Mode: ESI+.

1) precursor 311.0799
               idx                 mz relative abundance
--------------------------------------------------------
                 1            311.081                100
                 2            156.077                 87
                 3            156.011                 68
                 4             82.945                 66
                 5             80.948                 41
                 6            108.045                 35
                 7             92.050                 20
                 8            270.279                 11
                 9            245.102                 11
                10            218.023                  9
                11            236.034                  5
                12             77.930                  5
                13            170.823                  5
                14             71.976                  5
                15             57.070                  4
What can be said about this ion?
[M+H]+ of C12H14N4O4S; probably Sulfadimethoxine, COc1cc(NS(=O)(=O)c2ccc(N)cc2)nc(OC)n1 or a near isomer. Class: Benzene and substituted derivatives. Elutes at 354 s.
Peak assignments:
  57.070 C4H9+
  92.050 C6H6N+
  108.045 C6H6NO+
  156.011 C6H6NO2S+
  156.077 C6H10N3O2+
  218.023 C6H8N3O4S+ (C6H7N lost)
  245.102 C12H13N4O2+ (H2O2S lost)
  311.081 precursor
Chance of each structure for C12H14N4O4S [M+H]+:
  Sulfadimethoxine, COc1cc(NS(=O)(=O)c2ccc(N)cc2)nc(OC)n1 (0.38)
  Sulfadoxine, COc1ncnc(NS(=O)(=O)c2ccc(N)cc2)c1OC (0.07)
  sulphamoprine, COc1cc(OC)nc(NS(=O)(=O)c2ccc(N)cc2)n1 (0.06)
  not listed (0.49)

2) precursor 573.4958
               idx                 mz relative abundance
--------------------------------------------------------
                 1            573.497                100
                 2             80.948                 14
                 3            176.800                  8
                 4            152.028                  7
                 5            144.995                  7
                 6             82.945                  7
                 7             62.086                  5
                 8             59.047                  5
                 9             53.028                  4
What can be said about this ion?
Tentative composition C34H66N2NaO3+. This ion alone may not settle the call. Elutes at 378 s.

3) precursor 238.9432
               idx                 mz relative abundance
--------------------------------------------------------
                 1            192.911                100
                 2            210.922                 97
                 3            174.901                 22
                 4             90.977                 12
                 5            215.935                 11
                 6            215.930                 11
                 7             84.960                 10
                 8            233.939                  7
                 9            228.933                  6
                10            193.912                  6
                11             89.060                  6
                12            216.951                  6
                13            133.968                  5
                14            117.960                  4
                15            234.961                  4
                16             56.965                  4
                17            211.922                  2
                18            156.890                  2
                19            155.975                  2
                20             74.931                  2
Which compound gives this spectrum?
Likely inorganic or metal-containing ion. Elutes at 495 s.

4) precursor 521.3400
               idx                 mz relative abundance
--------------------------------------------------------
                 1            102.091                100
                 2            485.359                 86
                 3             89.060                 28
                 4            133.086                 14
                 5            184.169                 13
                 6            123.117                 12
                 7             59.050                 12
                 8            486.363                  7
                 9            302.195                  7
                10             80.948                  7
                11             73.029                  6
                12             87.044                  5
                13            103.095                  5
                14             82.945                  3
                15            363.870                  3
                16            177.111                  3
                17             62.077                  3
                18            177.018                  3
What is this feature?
Low-mass fragments fit 133.086 C6H13O3+, 123.117 C9H15+, 102.091 C5H12NO+, 89.060 C4H9O2+, 73.029 C3H5O2+, 59.050 C3H7O+. Commonly read as 89.060 (polyethylene glycol unit), though other structures fit. No confident formula. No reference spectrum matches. Elutes at 204 s.

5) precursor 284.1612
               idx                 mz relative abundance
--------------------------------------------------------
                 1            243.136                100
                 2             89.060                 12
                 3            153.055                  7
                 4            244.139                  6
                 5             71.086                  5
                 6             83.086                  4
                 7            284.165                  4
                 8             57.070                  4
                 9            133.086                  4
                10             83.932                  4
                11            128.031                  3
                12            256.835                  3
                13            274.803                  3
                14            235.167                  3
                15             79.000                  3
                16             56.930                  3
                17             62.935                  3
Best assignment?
Low-mass fragments fit 153.055 C8H9O3+, 89.060 C4H9O2+, 71.086 C5H11+. Formula candidates: C11H27NO5P+, score 0.15. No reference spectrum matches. Elutes at 257 s.

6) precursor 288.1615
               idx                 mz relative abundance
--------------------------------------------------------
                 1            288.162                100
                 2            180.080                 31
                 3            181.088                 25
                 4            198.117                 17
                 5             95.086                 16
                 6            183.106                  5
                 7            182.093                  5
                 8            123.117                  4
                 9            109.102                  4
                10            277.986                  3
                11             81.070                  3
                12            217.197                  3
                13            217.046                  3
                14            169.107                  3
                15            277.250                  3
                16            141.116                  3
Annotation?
Low-mass fragments fit 123.117 C9H15+, 109.102 C8H13+, 95.086 C7H11+, 81.070 C6H9+. No confident formula. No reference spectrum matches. Elutes at 275 s.

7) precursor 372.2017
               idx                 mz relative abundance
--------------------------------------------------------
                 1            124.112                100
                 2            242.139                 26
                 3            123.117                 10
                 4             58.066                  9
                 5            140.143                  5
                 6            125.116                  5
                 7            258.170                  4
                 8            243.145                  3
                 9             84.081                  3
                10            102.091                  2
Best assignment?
Tentative composition C18H30NO7+. This ion alone may not settle the call. Elutes at 199 s.
Peak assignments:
  58.066 C3H8N+
  123.117 C9H15+
  124.112 C8H14N+
  140.143 C9H18N+
  242.139 C12H20NO4+

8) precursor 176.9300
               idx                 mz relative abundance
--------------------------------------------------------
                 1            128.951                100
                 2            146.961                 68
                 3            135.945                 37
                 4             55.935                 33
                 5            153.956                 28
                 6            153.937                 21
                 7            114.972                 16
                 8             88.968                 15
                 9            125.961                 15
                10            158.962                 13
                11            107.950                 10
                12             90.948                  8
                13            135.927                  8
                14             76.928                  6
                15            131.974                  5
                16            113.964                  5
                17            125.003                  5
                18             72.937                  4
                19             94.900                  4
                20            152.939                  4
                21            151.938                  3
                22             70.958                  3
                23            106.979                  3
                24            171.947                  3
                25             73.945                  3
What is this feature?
Likely inorganic or metal-containing ion. Elutes at 539 s.

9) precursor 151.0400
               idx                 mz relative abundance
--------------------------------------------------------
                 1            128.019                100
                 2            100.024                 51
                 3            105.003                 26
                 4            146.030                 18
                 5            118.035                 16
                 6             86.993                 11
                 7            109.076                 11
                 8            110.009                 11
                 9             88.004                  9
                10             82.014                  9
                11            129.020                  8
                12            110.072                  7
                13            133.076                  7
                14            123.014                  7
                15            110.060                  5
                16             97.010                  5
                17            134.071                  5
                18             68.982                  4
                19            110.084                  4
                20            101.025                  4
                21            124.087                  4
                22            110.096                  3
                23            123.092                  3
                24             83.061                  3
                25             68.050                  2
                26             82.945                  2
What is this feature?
No confident formula. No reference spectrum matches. Elutes at 489 s.

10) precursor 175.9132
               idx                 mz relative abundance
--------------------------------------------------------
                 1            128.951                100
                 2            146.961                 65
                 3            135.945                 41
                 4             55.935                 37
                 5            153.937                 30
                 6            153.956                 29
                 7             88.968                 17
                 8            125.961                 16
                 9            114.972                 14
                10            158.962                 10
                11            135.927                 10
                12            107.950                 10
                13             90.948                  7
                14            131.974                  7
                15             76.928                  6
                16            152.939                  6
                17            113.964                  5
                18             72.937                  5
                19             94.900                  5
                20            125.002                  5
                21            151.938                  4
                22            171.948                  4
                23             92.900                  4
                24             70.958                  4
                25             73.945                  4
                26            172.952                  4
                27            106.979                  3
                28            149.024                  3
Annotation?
Likely inorganic or metal-containing ion. Elutes at 519 s.

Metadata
Source given for the study: environmental samples
Instrument: Q Exactive
Preparation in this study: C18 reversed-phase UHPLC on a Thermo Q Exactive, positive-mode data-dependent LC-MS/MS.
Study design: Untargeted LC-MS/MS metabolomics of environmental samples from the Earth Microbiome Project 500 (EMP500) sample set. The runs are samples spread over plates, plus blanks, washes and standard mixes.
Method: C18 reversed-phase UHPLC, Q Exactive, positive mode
Title: EMP 500 Metabolomics
